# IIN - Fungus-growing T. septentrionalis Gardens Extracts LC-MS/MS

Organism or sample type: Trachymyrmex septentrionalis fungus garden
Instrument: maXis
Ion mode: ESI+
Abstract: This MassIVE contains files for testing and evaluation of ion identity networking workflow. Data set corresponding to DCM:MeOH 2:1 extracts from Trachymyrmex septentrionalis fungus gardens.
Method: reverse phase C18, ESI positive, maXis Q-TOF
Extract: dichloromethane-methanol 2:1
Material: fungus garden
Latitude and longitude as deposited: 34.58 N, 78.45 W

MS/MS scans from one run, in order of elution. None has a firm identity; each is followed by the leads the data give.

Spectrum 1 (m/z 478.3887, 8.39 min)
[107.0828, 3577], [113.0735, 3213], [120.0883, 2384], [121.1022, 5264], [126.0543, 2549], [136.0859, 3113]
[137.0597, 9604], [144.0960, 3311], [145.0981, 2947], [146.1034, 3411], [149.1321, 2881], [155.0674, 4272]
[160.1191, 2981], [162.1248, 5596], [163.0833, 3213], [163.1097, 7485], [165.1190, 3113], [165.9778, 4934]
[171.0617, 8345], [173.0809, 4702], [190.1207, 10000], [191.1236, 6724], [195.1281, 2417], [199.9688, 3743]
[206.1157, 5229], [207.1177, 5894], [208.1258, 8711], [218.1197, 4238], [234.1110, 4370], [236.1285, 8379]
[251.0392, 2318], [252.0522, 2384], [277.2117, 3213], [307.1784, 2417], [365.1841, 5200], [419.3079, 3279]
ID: Best ion formula, uncertain: C29H52NO4+.

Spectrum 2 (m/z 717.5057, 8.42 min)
[100.0384, 1740], [115.0741, 3193] [C6H11O2+], [117.0901, 8193] [C6H13O2+], [157.0945, 1907], [157.1236, 2776], [175.1327, 10000] [C9H19O3+]
[176.0928, 1622], [186.1279, 1907], [215.1638, 2224] [C12H23O3+], [233.1736, 2876] [C12H25O4+], [234.1814, 2291], [291.2139, 5352] [C15H31O5+]
[313.1939, 2725], [313.2779, 1655], [331.2123, 4934] [C17H31O6+], [351.3553, 1823], [371.2356, 5151], [389.2587, 5015]
[447.2876, 6890] [C23H44O6P+], [448.2977, 3093], [503.3238, 2040], [505.3333, 6104], [506.3440, 2224], [507.3092, 1923] [C25H48O8P+]
[507.3523, 2241], [563.3785, 7559], [564.3879, 3193], [565.3825, 1823], [575.4983, 6572], [576.5051, 2157]
[577.5136, 9531], [578.5099, 2341], [619.4007, 1890] [C32H60O9P+], [621.4269, 3511] [C36H62O6P+], [622.4300, 2207], [679.4708, 3479]
ID: Best ion formula, uncertain: C39H74O9P+. This scan alone may not settle the call. Confidence 0.72.
Structure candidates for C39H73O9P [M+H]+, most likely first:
  CCCCCCC=CCCCCCCCCCC(=O)OC(COC(=O)CCCCCCCC=CCCCCCC)COP(=O)(O)OCCO, p=0.23
  Phosphatidyl ethanol, CCCCCCC=CCCCCCCCC(=O)OC(COC(=O)CCCCCCCC=CCCCCCCCC)COP(=O)(O)OCCO, p=0.19
  something else, p=0.58

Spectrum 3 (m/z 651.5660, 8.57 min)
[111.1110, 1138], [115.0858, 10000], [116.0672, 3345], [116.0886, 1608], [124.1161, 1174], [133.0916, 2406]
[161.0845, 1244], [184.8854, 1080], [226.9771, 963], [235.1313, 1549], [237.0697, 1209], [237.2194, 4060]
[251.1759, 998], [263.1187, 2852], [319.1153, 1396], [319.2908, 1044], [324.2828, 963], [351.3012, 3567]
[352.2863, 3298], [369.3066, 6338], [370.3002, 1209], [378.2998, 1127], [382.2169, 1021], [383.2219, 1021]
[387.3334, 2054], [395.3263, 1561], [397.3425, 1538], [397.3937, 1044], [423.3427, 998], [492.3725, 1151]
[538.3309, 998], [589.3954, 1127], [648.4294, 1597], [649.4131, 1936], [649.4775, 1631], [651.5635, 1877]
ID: Best ion formula, uncertain: C39H75N2O5+. This scan alone may not settle the call.
